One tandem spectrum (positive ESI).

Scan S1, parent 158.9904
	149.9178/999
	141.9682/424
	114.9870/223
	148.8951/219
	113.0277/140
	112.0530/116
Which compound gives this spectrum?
Likely inorganic or metal-containing ion. Elutes at 18.6 min.

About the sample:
Organism: Fungi
Instrument: amaZon X
Preparation in this study: Crude extracts of fungal strains in pure culture analysed by UPLC-ESI-MS/MS on an amaZon X ion trap.
Study design: Crude extracts of many fungal strains isolated from plant root endosphere were profiled by UPLC-ESI-MS/MS for chemotaxonomy. Each run is a different strain in pure culture.
Setting: root endosphere isolate
Method: UPLC-ESI-MS/MS, amaZon X
Material: crude extract of pure fungal culture
Title: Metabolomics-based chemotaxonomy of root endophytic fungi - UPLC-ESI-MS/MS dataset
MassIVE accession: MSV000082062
